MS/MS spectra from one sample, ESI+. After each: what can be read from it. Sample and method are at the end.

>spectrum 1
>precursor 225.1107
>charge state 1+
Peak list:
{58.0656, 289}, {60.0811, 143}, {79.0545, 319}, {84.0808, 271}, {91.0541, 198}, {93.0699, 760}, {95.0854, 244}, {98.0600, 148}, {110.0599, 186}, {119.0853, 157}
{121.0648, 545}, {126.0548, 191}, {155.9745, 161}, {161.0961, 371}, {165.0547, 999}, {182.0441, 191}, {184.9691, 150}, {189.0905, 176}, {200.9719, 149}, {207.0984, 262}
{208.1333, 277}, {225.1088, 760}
Precursor loses 2 H2O to 189.0905, C5H8O4 to 93.0699. Small ions: 121.0648 C8H9O+, 119.0853 C9H11+, 95.0854 C7H11+, 93.0699 C7H9+, 91.0541 C7H7+, 84.0808 C5H10N+, 79.0545 C6H7+, 60.0811 C3H10N+, 58.0656 C3H8N+. Commonly read as 91.0541 (benzyl or tropylium), 84.0808 (lysine or pipecolate immonium), though other structures fit. No confident formula. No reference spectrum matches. Eluted at 2.1 min.

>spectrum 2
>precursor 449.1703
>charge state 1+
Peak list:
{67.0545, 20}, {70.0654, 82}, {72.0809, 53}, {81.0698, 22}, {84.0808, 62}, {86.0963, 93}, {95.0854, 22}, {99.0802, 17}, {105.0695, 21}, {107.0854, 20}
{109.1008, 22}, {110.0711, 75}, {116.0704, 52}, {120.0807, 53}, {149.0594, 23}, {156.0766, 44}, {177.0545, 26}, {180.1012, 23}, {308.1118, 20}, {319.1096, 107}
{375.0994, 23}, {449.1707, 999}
Small ions: 156.0766 C6H10N3O2+, 120.0807 C8H10N+, 116.0704 C5H10NO2+, 110.0711 C5H8N3+, 109.1008 C8H13+, 107.0854 C8H11+, 105.0695 C8H9+, 95.0854 C7H11+, 86.0963 C5H12N+, 84.0808 C5H10N+, 81.0698 C6H9+, 72.0809 C4H10N+, 70.0654 C4H8N+, 67.0545 C5H7+. Commonly read as 120.0807 (phenylalanine immonium), 110.0711 (histidine immonium), 86.0963 (leucine or isoleucine immonium), though other structures fit. Candidate ion formulas, none certain: C17H29N4O8S+ (100% of fragment height). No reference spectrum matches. Eluted at 3.0 min.

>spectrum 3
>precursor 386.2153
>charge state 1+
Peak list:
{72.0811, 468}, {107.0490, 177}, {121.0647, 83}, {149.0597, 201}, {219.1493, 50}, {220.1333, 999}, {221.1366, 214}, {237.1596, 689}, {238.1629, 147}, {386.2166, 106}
Tentative composition C22H29N2O4+. The selected precursor is its M+1 isotope peak. Estimated probability 0.70. Eluted at 2.9 min.

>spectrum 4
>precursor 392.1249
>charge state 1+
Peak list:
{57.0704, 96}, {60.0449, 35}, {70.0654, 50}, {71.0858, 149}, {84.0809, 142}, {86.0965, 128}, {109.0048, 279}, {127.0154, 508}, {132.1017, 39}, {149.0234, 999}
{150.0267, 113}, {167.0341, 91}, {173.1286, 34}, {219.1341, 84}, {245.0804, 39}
Small ions: 86.0965 C5H12N+, 84.0809 C5H10N+, 71.0858 C5H11+, 57.0704 C4H9+. No confident formula. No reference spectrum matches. Eluted at 1.2 min.

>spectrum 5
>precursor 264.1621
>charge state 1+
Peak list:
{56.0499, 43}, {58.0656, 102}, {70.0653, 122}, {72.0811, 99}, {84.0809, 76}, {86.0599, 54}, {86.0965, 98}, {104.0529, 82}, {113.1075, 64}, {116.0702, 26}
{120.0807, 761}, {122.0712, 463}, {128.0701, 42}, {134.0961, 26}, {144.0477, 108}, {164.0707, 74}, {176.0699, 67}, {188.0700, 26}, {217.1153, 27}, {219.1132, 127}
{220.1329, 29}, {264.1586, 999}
Small ions: 86.0965 C5H12N+, 86.0599 C4H8NO+, 84.0809 C5H10N+, 72.0811 C4H10N+, 70.0653 C4H8N+, 58.0656 C3H8N+, 56.0499 C3H6N+. Commonly read as 70.0653 (proline immonium), though other structures fit. No confident formula. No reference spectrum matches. Eluted at 1.5 min.

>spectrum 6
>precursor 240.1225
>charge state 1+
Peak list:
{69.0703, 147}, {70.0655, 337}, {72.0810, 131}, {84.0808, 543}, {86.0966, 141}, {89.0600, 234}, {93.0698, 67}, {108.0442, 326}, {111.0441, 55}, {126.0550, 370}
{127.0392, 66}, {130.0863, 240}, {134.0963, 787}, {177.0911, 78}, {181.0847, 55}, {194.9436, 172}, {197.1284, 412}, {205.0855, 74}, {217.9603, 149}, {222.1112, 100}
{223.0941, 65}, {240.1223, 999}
Ion formula C12H18NO4+; adduct and structure open. A better scan would help confirm this. Estimated probability 0.95. Eluted at 1.5 min.
Ranked candidates for C12H17NO4 [M+H]+: CCc1c(O)c(=O)ccn1CCCCC(=O)O (in silico), p=16%; not listed, p=84%
Peak formulas, by exact mass: 69.0703 C5H9+; 70.0655 C4H8N+; 72.0810 C4H10N+; 84.0808 C5H10N+; 86.0966 C5H12N+; 89.0600 C4H9O2+; 93.0698 C7H9+; 108.0442 C6H6NO+; 111.0441 C6H7O2+; 126.0550 C6H8NO2+; 127.0392 C6H7O3+; 130.0863 C6H12NO2+; 134.0963 C9H12N+; 177.0911 C11H13O2+; 205.0855 C12H13O3+; 222.1112 C12H16NO3+; 240.1223 precursor

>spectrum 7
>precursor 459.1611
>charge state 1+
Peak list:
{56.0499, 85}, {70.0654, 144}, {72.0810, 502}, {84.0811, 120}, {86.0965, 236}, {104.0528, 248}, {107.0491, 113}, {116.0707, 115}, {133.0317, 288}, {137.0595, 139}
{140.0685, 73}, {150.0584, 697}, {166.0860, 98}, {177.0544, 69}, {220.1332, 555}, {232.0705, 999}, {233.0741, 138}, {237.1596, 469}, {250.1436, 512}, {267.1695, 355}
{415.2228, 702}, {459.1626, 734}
Small ions: 116.0707 C5H10NO2+, 86.0965 C5H12N+, 84.0811 C5H10N+, 72.0810 C4H10N+, 70.0654 C4H8N+, 56.0499 C3H6N+. Commonly read as 86.0965 (leucine or isoleucine immonium), though other structures fit. No confident formula. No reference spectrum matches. Eluted at 2.8 min.

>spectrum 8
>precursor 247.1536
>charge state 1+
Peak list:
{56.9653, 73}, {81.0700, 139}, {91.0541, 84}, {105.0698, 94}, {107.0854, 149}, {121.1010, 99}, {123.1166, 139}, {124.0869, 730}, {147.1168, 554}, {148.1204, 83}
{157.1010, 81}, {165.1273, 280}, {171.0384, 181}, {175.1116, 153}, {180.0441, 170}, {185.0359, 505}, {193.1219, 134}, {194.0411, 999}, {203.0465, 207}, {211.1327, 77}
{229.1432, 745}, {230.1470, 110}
Likely formula C12H22O5 ([M+H]+, ion C12H23O5+). Eluted at 2.9 min.

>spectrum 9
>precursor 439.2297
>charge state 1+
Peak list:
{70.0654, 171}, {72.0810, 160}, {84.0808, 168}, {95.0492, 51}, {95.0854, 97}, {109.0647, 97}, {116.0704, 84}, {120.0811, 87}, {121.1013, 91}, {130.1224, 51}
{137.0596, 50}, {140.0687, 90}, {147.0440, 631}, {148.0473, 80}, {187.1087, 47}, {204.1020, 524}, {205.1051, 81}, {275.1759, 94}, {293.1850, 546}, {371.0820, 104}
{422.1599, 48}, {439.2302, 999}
Small ions: 121.1013 C9H13+, 120.0811 C8H10N+, 116.0704 C5H10NO2+, 95.0854 C7H11+, 95.0492 C6H7O+, 84.0808 C5H10N+, 72.0810 C4H10N+, 70.0654 C4H8N+. Commonly read as 84.0808 (lysine or pipecolate immonium), 70.0654 (proline immonium), though other structures fit. No confident formula. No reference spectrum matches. Eluted at 3.0 min.

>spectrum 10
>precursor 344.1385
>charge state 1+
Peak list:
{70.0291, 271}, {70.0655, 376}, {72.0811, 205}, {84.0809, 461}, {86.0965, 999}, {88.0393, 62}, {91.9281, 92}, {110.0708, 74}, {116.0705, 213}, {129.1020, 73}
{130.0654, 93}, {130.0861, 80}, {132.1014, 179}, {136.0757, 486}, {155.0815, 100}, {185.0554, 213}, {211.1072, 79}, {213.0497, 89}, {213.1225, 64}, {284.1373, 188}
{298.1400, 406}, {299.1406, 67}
Small ions: 136.0757 C8H10NO+, 130.0654 C9H8N+, 116.0705 C5H10NO2+, 110.0708 C5H8N3+, 88.0393 C3H6NO2+, 86.0965 C5H12N+, 84.0809 C5H10N+, 72.0811 C4H10N+, 70.0655 C4H8N+, 70.0291 C3H4NO+. Commonly read as 136.0757 (tyrosine immonium), 86.0965 (leucine or isoleucine immonium), 84.0809 (lysine or pipecolate immonium), though other structures fit. Candidate ion formulas, none certain: C13H22N5O4S+ (90% of fragment height). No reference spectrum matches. Eluted at 1.1 min.

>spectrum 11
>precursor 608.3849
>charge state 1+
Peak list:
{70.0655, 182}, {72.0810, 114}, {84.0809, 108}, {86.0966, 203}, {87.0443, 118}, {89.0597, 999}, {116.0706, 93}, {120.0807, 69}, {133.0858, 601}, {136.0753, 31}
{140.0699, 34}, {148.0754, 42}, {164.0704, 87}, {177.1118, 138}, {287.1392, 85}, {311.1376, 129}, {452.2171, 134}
Tentative composition C26H58NO14+. Estimated probability 0.78. Eluted at 2.6 min.
Peak formulas, by exact mass: 87.0443 C4H7O2+; 89.0597 C4H9O2+; 133.0858 C6H13O3+; 164.0704 C9H10NO2+; 177.1118 C8H17O4+; 311.1376 C15H21NO6+•

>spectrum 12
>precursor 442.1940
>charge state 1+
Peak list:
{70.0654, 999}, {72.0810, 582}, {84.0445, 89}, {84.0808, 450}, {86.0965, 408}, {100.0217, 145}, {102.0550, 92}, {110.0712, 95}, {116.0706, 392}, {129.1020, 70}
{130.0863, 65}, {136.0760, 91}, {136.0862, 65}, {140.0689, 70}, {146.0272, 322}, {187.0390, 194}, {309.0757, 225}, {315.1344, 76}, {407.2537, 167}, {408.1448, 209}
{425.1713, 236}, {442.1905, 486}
Small ions: 136.0862 C7H10N3+, 136.0760 C8H10NO+, 116.0706 C5H10NO2+, 102.0550 C4H8NO2+, 86.0965 C5H12N+, 84.0808 C5H10N+, 84.0445 C4H6NO+, 72.0810 C4H10N+, 70.0654 C4H8N+. Commonly read as 86.0965 (leucine or isoleucine immonium), 84.0808 (lysine or pipecolate immonium), 70.0654 (proline immonium), though other structures fit. No confident formula. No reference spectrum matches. Eluted at 1.7 min.

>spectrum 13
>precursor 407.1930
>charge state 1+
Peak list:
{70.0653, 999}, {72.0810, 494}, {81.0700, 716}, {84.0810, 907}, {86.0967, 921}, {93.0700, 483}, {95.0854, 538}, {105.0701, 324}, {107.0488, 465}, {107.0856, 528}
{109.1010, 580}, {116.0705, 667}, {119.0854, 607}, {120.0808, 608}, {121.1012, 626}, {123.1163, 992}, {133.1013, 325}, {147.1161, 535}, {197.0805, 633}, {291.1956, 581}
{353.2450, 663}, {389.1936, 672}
Small ions: 147.1161 C11H15+, 133.1013 C10H13+, 123.1163 C9H15+, 121.1012 C9H13+, 120.0808 C8H10N+, 119.0854 C9H11+, 116.0705 C5H10NO2+, 109.1010 C8H13+, 107.0856 C8H11+, 105.0701 C8H9+, 95.0854 C7H11+, 93.0700 C7H9+, 86.0967 C5H12N+, 84.0810 C5H10N+, 81.0700 C6H9+, 72.0810 C4H10N+, 70.0653 C4H8N+. Commonly read as 120.0808 (phenylalanine immonium), 86.0967 (leucine or isoleucine immonium), 84.0810 (lysine or pipecolate immonium), though other structures fit. No confident formula. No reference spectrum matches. Eluted at 2.9 min.

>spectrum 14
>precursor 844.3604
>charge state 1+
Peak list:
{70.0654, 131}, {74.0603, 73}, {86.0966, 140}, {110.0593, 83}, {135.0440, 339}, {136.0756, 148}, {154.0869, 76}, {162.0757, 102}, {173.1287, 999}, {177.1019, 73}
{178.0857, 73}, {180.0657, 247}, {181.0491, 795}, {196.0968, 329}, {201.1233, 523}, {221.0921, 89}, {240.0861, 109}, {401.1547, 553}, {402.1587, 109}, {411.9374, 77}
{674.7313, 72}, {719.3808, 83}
Small ions: 154.0869 C8H12NO2+, 86.0966 C5H12N+, 74.0603 C3H8NO+, 70.0654 C4H8N+. No confident formula. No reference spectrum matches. Eluted at 1.9 min.

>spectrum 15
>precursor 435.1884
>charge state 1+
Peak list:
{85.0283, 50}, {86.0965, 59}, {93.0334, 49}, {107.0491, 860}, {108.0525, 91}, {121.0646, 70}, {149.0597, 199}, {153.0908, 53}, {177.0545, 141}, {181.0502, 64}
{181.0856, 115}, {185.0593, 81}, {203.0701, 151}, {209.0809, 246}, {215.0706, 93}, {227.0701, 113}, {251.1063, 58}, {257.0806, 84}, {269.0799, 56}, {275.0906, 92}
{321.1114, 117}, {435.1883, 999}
Tentative composition C23H28N2NaO5+. This ion alone may not settle the call. Estimated probability 0.69. Eluted at 3.0 min.
Peak formulas, by exact mass: 85.0283 C4H5O2+; 86.0965 C5H12N+; 93.0334 C6H5O+; 107.0491 C7H7O+; 121.0646 C8H9O+; 149.0597 C9H9O2+; 153.0908 C9H13O2+; 177.0545 C10H9O3+; 181.0502 C9H9O4+; 181.0856 C10H13O3+; 185.0593 C12H9O2+; 203.0701 C12H11O3+; 209.0809 C11H13O4+; 215.0706 C13H11O3+; 227.0701 C14H11O3+; 251.1063 C17H15O2+; 257.0806 C15H13O4+; 275.0906 C15H15O5+; 435.1883 precursor

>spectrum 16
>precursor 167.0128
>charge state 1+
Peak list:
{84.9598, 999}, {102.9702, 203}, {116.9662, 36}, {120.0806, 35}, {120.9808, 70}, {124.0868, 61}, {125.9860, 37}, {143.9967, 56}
Probably not a sample metabolite as such: calcium adduct ion, CaC5H7N2O2+. Estimated probability 0.86. Eluted at 1.5 min.

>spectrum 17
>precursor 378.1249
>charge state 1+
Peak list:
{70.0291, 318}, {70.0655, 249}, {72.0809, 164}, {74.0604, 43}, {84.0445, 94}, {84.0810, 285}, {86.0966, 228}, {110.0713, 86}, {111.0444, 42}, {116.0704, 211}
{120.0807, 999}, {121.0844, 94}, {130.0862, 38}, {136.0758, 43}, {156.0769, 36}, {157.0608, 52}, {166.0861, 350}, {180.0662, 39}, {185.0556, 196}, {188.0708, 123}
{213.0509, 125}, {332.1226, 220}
Small ions: 157.0608 C6H9N2O3+, 120.0807 C8H10N+, 116.0704 C5H10NO2+, 86.0966 C5H12N+, 84.0810 C5H10N+, 84.0445 C4H6NO+, 72.0809 C4H10N+, 70.0655 C4H8N+, 70.0291 C3H4NO+. Commonly read as 120.0807 (phenylalanine immonium), 86.0966 (leucine or isoleucine immonium), 84.0810 (lysine or pipecolate immonium), though other structures fit. Candidate ion formulas, none certain: C12H20N5O9+ (94% of fragment height). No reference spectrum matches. Eluted at 1.6 min.

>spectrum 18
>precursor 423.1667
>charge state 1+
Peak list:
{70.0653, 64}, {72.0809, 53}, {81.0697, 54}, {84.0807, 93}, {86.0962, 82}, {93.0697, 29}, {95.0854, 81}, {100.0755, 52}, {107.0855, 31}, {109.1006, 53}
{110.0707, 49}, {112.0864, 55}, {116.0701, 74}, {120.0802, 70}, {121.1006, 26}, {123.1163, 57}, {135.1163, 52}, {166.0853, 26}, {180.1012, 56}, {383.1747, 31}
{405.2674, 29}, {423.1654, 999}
Small ions: 135.1163 C10H15+, 123.1163 C9H15+, 121.1006 C9H13+, 120.0802 C8H10N+, 116.0701 C5H10NO2+, 112.0864 C5H10N3+, 110.0707 C5H8N3+, 109.1006 C8H13+, 107.0855 C8H11+, 95.0854 C7H11+, 93.0697 C7H9+, 86.0962 C5H12N+, 84.0807 C5H10N+, 81.0697 C6H9+, 72.0809 C4H10N+, 70.0653 C4H8N+. Commonly read as 120.0802 (phenylalanine immonium), 110.0707 (histidine immonium), 86.0962 (leucine or isoleucine immonium), though other structures fit. No confident formula. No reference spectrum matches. Eluted at 3.0 min.

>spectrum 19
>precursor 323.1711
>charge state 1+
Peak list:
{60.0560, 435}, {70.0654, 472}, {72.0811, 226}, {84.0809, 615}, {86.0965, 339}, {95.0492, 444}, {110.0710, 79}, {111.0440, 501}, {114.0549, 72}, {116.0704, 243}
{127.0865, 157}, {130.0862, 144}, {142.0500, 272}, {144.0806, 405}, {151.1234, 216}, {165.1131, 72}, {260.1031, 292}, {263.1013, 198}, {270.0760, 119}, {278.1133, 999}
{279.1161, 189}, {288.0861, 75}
Likely formula C15H22N4O4 ([M+H]+, ion C15H23N4O4+). A better scan would help confirm this. Estimated probability 0.82. Eluted at 1.6 min.
Peak formulas, by exact mass: 70.0654 C4H8N+; 72.0811 C4H10N+; 84.0809 C5H10N+; 86.0965 C5H12N+; 95.0492 C6H7O+; 110.0710 C5H8N3+; 111.0440 C6H7O2+; 114.0549 C5H8NO2+; 116.0704 C5H10NO2+; 127.0865 C6H11N2O+; 130.0862 C6H12NO2+; 142.0500 C6H8NO3+; 144.0806 C10H10N+; 151.1234 C9H15N2+; 165.1131 C8H13N4+; 260.1031 C13H14N3O3+; 263.1013 C13H15N2O4+; 278.1133 C13H16N3O4+

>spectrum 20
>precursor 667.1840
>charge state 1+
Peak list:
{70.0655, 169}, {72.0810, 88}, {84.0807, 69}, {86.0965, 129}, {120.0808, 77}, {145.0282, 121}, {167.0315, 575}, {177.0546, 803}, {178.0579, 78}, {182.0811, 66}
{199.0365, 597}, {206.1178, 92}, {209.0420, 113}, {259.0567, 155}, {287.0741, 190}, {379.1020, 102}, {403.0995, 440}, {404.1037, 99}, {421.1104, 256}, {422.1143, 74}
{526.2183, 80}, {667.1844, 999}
Small ions: 120.0808 C8H10N+, 86.0965 C5H12N+, 84.0807 C5H10N+, 72.0810 C4H10N+, 70.0655 C4H8N+. Commonly read as 86.0965 (leucine or isoleucine immonium), 70.0655 (proline immonium), though other structures fit. No confident formula. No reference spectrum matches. Eluted at 2.9 min.

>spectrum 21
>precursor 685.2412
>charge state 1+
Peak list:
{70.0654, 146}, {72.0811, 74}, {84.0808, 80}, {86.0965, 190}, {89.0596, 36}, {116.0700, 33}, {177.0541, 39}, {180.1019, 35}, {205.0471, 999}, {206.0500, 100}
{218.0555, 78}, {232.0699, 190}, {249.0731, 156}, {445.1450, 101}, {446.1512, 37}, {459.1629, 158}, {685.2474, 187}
Small ions: 86.0965 C5H12N+, 84.0808 C5H10N+, 72.0811 C4H10N+, 70.0654 C4H8N+. Commonly read as 86.0965 (leucine or isoleucine immonium), though other structures fit. No confident formula. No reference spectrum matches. Eluted at 3.1 min.

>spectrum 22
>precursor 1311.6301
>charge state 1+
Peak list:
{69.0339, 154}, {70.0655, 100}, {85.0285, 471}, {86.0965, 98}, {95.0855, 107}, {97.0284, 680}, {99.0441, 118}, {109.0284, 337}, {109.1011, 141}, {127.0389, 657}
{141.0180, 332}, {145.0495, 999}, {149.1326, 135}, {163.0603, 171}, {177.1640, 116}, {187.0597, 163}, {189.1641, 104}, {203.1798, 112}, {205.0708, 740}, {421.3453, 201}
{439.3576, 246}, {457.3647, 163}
Small ions: 149.1326 C11H17+, 109.1011 C8H13+, 99.0441 C5H7O2+, 95.0855 C7H11+, 86.0965 C5H12N+, 85.0285 C4H5O2+, 70.0655 C4H8N+, 69.0339 C4H5O+. No confident formula. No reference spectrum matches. Eluted at 3.1 min.

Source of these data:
Organism or sample type: Mus musculus
Acquired on: Q Exactive
Study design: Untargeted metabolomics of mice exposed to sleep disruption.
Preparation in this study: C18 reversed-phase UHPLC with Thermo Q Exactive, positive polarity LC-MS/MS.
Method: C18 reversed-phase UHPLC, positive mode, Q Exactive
Strain: C57BL/6N
Treatment: sleep disruption (group not specified)
Study: ONR MouseStudy
Keywords: Sleep disruption
Accession: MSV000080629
